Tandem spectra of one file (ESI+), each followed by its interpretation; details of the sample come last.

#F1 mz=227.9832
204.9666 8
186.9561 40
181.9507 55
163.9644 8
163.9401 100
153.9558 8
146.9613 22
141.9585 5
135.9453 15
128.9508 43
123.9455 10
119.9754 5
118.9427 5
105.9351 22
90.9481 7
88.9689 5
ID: Reads as inorganic or metal-containing ion. Confidence 0.80. Observed at 5.4 min.

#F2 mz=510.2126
321.0754 25 C19H13O5+ (*C1(CC)C=CC2=C3C(=O)c4c(O)ccc(O)c4C(=O)C3=CC2=C1O)
305.8614 5
305.8305 7
190.1437 100 C9H20NO3+ (*OC1CC(N(C)C)C(OC)C(C)O1)
188.1280 5 C9H18NO3+ (*OC1CC(N(C)C)C(OC)C(C)O1)
172.1334 13 C9H18NO2+ (*C1CC(N(C)C)C(OC)C(C)O1)
146.1175 50 C7H16NO2+
116.0709 18 C5H10NO2+
102.0917 49 C5H12NO+
101.0600 8 C5H9O2+
100.0760 9 C5H10NO+
87.0684 12
84.0812 7 C5H10N+
ID: Likely Nenestatin A, CCC1(OC2CC(N(C)C)C(OC)C(C)O2)C=CC2=C3C(=O)c4c(O)ccc(O)c4C(=O)C3=CC2=C1O (C28H31NO8, [M+H]+). Confidence 0.71. Observed at 5.5 min.
Structure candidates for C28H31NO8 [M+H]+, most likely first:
- 0.71 Nenestatin A, CCC1(OC2CC(N(C)C)C(OC)C(C)O2)C=CC2=C3C(=O)c4c(O)ccc(O)c4C(=O)C3=CC2=C1O
- 0.29 none of these

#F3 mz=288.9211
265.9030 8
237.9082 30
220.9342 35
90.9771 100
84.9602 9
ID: Reads as inorganic or metal-containing ion. Confidence 0.80. Observed at 5.2 min.

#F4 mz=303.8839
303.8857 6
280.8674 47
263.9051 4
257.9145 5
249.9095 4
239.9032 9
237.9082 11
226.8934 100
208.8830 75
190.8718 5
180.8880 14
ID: Reads as inorganic or metal-containing ion. Confidence 0.80. Observed at 5.5 min.

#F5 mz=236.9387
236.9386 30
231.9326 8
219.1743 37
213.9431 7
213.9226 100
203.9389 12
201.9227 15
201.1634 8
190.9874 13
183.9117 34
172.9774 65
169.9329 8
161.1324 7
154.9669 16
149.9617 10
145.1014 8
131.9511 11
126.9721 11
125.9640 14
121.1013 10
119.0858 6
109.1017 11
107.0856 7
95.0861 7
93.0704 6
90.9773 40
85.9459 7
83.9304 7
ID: Reads as inorganic or metal-containing ion. Confidence 0.80. Observed at 5.5 min.

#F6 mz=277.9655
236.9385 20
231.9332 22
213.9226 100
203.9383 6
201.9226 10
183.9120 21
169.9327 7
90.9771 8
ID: Reads as inorganic or metal-containing ion. Confidence 0.80. Observed at 5.2 min.

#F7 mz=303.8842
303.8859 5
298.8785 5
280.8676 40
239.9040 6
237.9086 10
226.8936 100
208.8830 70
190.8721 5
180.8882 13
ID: Reads as inorganic or metal-containing ion. Confidence 0.80. Observed at 5.2 min.

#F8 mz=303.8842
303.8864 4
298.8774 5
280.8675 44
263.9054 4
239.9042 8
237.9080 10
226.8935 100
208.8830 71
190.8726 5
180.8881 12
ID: Reads as inorganic or metal-containing ion. Confidence 0.80. Observed at 5.4 min.

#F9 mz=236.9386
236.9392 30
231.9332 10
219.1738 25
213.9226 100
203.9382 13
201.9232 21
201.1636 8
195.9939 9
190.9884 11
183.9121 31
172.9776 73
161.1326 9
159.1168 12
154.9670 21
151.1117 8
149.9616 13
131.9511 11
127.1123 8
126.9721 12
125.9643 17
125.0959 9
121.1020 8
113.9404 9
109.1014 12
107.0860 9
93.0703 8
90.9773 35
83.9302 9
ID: Reads as inorganic or metal-containing ion. Confidence 0.80. Observed at 5.4 min.

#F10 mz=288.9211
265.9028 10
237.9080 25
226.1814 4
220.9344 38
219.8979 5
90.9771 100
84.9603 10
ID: Reads as inorganic or metal-containing ion. Confidence 0.80. Observed at 5.4 min.

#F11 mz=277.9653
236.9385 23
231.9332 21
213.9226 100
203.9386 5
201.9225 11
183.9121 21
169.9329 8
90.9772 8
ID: Reads as inorganic or metal-containing ion. Confidence 0.80. Observed at 5.4 min.

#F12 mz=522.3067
522.3063 100 C28H44NO8+ (precursor)
504.2944 15 C28H42NO7+ (H2O lost)
490.2801 20 C27H40NO7+ (CH4O lost)
486.2841 5 C28H40NO6+ (2 H2O lost)
472.2670 11
455.2421 6 C27H35O6+ (CH9NO2 lost)
454.2588 12 C27H36NO5+ (CH8O3 lost)
442.2576 7 C26H36NO5+ (C2H8O3 lost)
436.2494 4 C27H34NO4+ (CH10O4 lost)
425.2331 4 C26H33O5+ (C2H11NO3 lost)
305.8676 8
305.8351 15
305.7926 7
290.1381 4 C16H20NO4+
105.0702 4 C8H9+
100.1286 3
ID: Tentative composition C28H44NO8+. Confidence 0.78. Observed at 5.3 min.

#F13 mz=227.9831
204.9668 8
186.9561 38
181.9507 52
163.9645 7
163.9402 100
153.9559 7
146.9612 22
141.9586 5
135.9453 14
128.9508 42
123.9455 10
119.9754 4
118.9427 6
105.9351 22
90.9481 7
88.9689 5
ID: Reads as inorganic or metal-containing ion. Confidence 0.80. Observed at 5.3 min.

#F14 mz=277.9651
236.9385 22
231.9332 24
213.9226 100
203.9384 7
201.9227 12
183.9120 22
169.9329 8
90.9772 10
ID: Reads as inorganic or metal-containing ion. Confidence 0.80. Observed at 5.5 min.

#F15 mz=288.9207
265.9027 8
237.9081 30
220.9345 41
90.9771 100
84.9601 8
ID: Reads as inorganic or metal-containing ion. Confidence 0.80. Observed at 5.5 min.

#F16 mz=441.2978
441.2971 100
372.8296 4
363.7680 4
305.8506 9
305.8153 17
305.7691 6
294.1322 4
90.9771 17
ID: Tentative composition C26H42NaO4+. A better scan would help confirm this. Observed at 5.2 min.

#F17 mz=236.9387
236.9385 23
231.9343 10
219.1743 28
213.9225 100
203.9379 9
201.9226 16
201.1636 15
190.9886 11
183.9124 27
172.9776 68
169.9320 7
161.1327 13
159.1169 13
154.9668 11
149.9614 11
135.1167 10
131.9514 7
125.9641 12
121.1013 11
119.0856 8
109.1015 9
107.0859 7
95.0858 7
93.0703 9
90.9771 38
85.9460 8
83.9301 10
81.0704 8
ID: Reads as inorganic or metal-containing ion. Confidence 0.80. Observed at 5.3 min.

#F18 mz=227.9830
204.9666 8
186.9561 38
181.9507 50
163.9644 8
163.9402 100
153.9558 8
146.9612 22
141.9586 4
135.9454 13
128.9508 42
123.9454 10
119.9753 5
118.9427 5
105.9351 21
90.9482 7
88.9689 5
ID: Reads as inorganic or metal-containing ion. Confidence 0.80. Observed at 5.4 min.

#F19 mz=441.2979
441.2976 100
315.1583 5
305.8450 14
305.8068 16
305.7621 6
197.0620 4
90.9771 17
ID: Tentative composition C26H42NaO4+. A better scan would help confirm this. Observed at 5.3 min.

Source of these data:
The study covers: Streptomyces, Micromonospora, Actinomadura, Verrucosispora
MS platform: Q Exactive
Preparation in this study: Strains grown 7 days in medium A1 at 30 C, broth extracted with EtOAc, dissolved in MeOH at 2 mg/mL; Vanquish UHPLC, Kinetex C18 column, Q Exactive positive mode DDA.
Material: bacterial culture crude extract
Time: 7 days
Medium: medium A1
Strain: PTE-065
Extract: ethyl acetate
Method: Q Exactive, C18, positive mode
Data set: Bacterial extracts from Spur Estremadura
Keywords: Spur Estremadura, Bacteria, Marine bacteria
